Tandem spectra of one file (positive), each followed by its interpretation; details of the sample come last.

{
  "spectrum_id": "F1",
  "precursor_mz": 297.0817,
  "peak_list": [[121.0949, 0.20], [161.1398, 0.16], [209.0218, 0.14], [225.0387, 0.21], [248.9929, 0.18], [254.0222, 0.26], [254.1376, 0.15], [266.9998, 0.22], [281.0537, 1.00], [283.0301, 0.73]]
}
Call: Reads as siloxane background ion. This scan alone may not settle the call. Retention 6.5 min.

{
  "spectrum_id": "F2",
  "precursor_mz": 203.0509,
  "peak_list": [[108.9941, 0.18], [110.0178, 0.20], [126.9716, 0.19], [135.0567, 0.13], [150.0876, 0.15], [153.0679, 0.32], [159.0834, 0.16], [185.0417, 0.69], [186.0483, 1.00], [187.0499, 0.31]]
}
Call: The ion is C12H11OS+. This scan alone may not settle the call. Retention 4.1 min.

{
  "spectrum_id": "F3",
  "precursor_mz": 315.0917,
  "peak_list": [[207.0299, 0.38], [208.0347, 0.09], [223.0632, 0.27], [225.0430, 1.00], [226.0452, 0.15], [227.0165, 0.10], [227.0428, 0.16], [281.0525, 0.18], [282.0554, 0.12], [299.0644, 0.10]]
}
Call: Reads as siloxane background ion. Retention 5.7 min.

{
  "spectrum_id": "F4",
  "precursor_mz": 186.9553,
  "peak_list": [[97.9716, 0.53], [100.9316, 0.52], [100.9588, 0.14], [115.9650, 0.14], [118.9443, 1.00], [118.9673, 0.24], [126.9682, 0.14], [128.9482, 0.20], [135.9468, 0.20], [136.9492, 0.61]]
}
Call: Reads as inorganic or metal-containing ion. This scan alone may not settle the call. Retention 1.0 min.

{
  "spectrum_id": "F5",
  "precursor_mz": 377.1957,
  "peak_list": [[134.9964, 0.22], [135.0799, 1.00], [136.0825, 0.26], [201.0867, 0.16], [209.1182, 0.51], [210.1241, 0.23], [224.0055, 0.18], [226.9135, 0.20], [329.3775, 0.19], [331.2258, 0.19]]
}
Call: [M+H]+ of C21H28O6, probably Bisphenol A bis(2,3-dihydroxypropyl) ether, CC(C)(c1ccc(OCC(O)CO)cc1)c1ccc(OCC(O)CO)cc1. Some main peaks are unassigned, so the spectrum may be mixed. Retention 4.0 min.

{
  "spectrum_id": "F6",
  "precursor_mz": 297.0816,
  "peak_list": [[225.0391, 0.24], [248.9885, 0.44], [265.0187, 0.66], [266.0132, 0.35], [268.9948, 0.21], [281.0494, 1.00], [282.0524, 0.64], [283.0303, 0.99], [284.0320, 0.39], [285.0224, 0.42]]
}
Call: Reads as siloxane background ion. Retention 5.7 min.

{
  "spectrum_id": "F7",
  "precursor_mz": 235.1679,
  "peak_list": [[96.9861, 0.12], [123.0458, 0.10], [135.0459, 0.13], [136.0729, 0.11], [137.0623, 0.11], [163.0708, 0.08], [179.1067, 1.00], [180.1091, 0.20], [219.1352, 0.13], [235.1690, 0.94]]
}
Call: Tentatively 3,5-Ditert-butyl-4-hydroxybenzaldehyde, CC(C)(C)c1cc(C=O)cc(C(C)(C)C)c1O (C15H22O2, [M+H]+). This scan alone may not settle the call. Retention 6.1 min.
Ranked candidates for C15H22O2 [M+H]+: 0.68 3,5-Ditert-butyl-4-hydroxybenzaldehyde, CC(C)(C)c1cc(C=O)cc(C(C)(C)C)c1O | 0.17 3,5-Di-tert-butylsalicylaldehyde, CC(C)(C)c1cc(C=O)c(O)c(C(C)(C)C)c1 | 0.15 none of these
Assigned peaks: 179.1067 C11H15O2+ (C4H8 lost) | 235.1690 precursor

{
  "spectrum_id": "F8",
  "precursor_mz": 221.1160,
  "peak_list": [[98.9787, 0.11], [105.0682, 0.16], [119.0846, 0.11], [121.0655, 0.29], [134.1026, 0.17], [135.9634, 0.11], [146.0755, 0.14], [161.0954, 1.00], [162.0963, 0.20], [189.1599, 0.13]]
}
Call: Likely formula C13H16O3 ([M+H]+, ion C13H17O3+). This scan alone may not settle the call. Retention 6.3 min.
Assigned peaks: 119.0846 C9H11+ | 121.0655 C8H9O+ | 161.0954 C11H13O+ (C2H4O2 lost)

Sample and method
Species: Oculina patagonica
Acquired on: maXis
Study design: Oculina patagonica corals and the pathogens Vibrio mediterranei and Vibrio coralliilyticus were studied alone and together, in petri-dish cultures and in coral experiments at 20 and 28 °C. Corals were uninfected, infected, or exposed to vibrios enclosed in dialysis membranes. The aim was to see how Vibrio competition changes coral metabolomes.
Sample metadata: treatment: V. mediterranei alone in membrane; setting: 20 °C; material: coral tissue; method: C18 reversed phase, ESI positive, maXis Q-TOF
Title: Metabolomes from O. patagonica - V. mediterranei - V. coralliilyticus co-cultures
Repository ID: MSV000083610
